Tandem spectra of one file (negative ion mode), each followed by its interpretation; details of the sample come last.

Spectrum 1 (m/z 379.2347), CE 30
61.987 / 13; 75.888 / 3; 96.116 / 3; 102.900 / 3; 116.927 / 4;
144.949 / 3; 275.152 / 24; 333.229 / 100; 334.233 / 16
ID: Mass differences fit CH2O2 to 333.229. Formula candidates: C19H31N4O4-, score 0.24. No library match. Retention 754 s.

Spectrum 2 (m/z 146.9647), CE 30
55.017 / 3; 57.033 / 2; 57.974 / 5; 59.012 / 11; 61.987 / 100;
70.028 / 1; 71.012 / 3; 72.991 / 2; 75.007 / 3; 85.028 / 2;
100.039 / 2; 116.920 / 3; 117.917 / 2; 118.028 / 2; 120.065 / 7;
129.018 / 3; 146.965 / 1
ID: Formula: undetermined. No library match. The spectrum may be mixed. Retention 754 s.

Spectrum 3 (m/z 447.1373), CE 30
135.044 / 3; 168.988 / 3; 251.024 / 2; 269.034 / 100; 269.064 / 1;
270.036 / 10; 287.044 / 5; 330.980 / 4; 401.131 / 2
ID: Formula candidates: C16H23N4O11-, score 0.21. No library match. Retention 755 s.

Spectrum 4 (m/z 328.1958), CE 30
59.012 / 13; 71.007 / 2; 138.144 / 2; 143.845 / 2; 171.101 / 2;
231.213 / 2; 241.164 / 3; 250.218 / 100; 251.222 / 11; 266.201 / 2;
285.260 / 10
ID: Low-mass fragments fit 59.012 C2H3O2-. Formula candidates: C17H30NO3S-, score 0.23. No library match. Retention 755 s.

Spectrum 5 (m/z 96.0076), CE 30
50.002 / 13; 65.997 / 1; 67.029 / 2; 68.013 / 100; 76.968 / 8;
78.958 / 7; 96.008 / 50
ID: Mass differences fit CO to 68.013, CH2O2 to 50.002. Low-mass fragments fit 68.013 C3H2NO-. Formula: undetermined. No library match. Retention 755 s.

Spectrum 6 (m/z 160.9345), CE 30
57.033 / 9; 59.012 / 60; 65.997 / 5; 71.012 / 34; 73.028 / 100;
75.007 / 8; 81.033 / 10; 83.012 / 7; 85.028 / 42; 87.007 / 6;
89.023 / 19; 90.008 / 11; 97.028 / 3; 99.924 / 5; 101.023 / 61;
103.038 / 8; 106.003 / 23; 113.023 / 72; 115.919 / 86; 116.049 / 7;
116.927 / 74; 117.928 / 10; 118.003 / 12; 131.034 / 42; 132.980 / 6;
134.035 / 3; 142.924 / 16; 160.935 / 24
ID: Formula: undetermined. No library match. The spectrum may be mixed. Retention 756 s.

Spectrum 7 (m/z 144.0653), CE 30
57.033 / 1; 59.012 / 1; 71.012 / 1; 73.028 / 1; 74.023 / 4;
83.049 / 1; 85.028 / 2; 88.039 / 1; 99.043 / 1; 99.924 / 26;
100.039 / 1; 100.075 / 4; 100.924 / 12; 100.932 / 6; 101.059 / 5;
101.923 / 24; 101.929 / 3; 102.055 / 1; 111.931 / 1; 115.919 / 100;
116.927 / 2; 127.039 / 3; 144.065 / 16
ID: C6H10NO3-; most likely C6H11NO3 as [M-H]-. No structure assigned. Much of the strong signal is not assigned to this ion. The spectrum may be mixed. Retention 756 s.

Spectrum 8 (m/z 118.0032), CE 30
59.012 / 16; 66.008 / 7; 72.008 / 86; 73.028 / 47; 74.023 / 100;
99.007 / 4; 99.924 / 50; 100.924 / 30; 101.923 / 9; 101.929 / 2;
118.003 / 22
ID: Formula: undetermined. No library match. The spectrum may be mixed. Retention 756 s.

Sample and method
Species: Mus musculus
Acquired on: Thermo Q Exactive Orbitrap
Sample: time: day 21 after surgery; strain: C57BL/6; treatment: unilateral ischemia-reperfusion (UIR); material: kidney; method: negative mode
Dataset: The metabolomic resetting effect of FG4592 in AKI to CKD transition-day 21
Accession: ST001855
